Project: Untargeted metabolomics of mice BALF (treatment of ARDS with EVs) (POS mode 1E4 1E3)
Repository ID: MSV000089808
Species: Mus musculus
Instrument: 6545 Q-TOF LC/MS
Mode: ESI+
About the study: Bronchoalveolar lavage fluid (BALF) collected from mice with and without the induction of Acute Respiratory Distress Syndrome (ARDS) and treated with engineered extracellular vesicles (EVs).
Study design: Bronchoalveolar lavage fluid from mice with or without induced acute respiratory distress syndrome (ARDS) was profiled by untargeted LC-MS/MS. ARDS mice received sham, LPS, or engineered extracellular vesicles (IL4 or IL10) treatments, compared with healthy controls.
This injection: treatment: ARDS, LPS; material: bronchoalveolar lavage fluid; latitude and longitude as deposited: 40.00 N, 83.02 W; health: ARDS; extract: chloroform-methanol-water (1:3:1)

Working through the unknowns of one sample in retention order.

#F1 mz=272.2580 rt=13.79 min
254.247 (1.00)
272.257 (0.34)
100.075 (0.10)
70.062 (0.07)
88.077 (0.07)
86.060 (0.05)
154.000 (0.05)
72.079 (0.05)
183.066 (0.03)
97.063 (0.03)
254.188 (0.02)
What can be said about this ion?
Best ion formula, uncertain: C16H34NO2+. A better scan would help confirm this.
Peak assignments: 86.060 C4H8NO+; 100.075 C5H10NO+; 254.247 C16H32NO+ loss of H2O; 272.257 C16H34NO2+ precursor

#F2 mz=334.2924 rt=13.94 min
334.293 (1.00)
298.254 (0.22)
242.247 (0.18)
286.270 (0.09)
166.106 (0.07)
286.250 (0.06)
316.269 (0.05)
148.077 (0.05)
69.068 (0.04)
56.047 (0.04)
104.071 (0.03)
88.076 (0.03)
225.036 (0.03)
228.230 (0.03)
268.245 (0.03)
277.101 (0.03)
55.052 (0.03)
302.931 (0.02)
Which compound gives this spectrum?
Best ion formula, uncertain: C18H40NO4+. A better scan would help confirm this.

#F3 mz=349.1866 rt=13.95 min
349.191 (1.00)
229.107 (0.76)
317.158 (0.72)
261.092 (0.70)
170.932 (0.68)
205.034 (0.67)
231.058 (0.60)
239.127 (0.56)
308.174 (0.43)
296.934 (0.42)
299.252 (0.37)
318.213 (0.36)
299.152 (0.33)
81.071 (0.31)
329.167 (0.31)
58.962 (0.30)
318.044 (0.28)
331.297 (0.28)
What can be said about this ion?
Unassigned.

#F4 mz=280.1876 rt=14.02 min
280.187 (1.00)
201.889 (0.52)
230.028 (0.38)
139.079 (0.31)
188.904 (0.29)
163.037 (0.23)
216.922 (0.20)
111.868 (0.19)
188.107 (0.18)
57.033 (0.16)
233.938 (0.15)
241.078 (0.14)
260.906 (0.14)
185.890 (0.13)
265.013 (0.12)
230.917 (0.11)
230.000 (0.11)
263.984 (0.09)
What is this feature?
The ion is C14H27NNaO3+. This ion alone may not settle the call. Much of the strong signal is not assigned to this ion.

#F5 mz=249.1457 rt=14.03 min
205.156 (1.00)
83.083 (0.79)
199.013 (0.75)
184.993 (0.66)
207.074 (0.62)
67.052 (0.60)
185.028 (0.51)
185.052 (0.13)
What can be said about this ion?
The ion is C13H22NaO3+. This ion alone may not settle the call.

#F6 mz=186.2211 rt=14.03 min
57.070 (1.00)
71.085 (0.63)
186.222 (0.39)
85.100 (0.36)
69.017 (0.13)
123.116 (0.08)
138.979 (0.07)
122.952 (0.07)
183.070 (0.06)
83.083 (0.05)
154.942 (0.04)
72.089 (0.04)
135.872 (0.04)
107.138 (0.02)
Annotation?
Best ion formula, uncertain: C12H28N+. The call may need more than this one scan.
Peak assignments: 57.070 C4H9+; 71.085 C5H11+; 85.100 C6H13+; 186.222 C12H28N+ precursor

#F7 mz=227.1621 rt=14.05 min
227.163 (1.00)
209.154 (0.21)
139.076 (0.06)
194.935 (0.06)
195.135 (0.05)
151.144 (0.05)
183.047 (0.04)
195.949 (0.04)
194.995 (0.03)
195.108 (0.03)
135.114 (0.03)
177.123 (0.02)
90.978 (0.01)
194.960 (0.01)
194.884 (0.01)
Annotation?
The ion is C13H23O3+. A better scan would help confirm this.

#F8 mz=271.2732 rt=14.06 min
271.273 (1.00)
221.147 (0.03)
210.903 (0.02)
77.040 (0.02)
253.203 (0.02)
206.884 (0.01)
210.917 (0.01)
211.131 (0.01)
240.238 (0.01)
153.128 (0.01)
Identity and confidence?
The ion is C16H35N2O+. A better scan would help confirm this.

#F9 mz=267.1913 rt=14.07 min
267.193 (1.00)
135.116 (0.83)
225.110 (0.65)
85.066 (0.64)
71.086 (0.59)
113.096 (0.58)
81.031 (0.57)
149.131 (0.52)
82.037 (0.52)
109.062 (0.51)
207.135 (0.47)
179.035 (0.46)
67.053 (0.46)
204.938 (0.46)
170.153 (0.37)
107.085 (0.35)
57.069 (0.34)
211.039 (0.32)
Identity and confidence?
No confident match or formula.

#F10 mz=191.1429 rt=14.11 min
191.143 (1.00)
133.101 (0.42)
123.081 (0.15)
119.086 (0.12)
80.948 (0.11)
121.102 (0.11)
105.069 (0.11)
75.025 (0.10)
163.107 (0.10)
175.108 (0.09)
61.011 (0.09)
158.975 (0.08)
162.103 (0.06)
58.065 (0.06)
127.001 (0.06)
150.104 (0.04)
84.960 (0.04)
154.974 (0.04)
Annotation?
Likely formula C13H18O ([M+H]+, ion C13H19O+).

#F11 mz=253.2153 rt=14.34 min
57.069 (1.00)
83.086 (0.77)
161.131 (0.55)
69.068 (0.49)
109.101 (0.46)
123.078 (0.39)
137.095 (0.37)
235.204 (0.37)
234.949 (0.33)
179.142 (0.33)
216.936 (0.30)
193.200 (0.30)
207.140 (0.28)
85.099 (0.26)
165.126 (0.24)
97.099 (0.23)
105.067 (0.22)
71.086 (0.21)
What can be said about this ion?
The ion is C16H29O2+. Much of the strong signal is not assigned to this ion.

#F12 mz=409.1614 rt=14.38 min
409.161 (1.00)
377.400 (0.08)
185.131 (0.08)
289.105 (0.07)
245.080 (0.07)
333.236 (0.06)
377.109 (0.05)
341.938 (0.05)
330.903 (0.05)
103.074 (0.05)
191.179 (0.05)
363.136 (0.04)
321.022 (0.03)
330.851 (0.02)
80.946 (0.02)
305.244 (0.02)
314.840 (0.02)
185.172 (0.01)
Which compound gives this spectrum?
Best ion formula, uncertain: C22H26NaO6+. This ion alone may not settle the call.

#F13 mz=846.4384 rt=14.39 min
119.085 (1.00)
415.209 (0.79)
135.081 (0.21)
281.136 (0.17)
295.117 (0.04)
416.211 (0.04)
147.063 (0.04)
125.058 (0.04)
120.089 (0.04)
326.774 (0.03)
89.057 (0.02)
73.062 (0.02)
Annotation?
Unassigned.

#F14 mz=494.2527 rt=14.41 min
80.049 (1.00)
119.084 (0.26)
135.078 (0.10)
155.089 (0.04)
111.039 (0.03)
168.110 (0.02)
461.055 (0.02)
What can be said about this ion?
No annotation.

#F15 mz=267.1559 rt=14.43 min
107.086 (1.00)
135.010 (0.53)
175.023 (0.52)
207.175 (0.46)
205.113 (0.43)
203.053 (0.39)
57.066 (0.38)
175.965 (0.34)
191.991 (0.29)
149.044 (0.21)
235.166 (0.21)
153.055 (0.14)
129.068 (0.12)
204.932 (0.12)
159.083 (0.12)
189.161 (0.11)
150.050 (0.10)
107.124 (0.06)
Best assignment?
Best ion formula, uncertain: C15H23O4+. A better scan would help confirm this. Much of the strong signal is not assigned to this ion.

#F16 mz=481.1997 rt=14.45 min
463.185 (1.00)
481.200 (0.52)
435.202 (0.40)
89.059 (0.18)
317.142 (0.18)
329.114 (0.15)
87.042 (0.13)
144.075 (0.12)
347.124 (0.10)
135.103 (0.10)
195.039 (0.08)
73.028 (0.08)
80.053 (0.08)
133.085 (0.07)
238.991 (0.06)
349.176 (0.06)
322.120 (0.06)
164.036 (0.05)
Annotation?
Not annotated.

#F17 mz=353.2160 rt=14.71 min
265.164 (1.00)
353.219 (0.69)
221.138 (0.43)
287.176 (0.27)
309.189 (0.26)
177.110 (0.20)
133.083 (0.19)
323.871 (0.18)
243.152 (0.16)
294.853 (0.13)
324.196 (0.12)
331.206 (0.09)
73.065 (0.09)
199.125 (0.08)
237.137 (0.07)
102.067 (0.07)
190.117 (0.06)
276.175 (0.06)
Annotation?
Candidate ion formulas, none certain: C16H33O8+, score 0.32; C17H29N4O4+, score 0.13.

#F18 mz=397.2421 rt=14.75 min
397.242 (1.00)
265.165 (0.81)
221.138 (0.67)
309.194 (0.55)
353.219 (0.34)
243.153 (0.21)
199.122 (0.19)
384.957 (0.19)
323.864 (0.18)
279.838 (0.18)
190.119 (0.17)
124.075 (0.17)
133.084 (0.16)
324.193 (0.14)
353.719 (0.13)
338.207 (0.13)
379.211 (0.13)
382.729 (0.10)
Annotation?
Best ion formula, uncertain: C18H37O9+.

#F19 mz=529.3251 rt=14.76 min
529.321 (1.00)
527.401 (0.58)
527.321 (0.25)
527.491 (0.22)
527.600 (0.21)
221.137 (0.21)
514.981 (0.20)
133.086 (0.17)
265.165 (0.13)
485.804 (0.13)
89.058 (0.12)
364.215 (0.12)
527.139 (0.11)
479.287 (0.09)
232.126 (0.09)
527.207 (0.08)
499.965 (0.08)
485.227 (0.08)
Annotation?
Unknown.

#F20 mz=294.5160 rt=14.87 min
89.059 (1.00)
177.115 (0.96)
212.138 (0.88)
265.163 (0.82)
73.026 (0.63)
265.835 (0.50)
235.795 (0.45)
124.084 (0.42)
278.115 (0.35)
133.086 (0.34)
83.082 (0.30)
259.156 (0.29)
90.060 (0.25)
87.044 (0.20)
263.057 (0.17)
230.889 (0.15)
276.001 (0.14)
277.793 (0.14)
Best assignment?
Unassigned.

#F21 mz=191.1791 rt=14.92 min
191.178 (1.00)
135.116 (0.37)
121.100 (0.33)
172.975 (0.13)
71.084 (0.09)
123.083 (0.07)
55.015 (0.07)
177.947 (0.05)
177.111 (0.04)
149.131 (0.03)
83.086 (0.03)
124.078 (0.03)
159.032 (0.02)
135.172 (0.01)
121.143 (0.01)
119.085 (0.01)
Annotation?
Best ion formula, uncertain: C14H23+.
Peak assignments: 71.084 C5H11+; 83.086 C6H11+; 121.100 C9H13+ loss of C5H10; 135.116 C10H15+ loss of C4H8; 149.131 C11H17+ loss of C3H6; 191.178 C14H23+ precursor

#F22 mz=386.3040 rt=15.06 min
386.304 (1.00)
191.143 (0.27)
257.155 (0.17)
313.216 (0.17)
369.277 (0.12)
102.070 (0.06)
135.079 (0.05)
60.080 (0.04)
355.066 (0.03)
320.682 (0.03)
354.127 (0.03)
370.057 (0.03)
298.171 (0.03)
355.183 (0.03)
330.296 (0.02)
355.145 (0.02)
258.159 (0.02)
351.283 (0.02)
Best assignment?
The ion is C25H40NO2+. A better scan would help confirm this.

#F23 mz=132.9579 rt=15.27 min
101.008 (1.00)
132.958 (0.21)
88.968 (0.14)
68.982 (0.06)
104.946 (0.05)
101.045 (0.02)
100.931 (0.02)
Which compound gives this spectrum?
Reads as inorganic or metal-containing ion. A better scan would help confirm this.

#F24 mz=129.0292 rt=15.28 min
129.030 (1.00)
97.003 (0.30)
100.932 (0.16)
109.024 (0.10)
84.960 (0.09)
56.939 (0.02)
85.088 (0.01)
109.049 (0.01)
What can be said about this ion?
Neutral losses: HF to 109.024, CH4O to 97.003.

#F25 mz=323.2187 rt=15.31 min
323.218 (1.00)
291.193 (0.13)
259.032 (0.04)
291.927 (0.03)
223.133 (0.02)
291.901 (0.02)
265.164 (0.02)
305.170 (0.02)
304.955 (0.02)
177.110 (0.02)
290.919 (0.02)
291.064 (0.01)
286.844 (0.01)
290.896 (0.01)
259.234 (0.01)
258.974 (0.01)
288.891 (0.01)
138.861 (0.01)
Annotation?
Best ion formula, uncertain: C19H31O4+. A better scan would help confirm this.
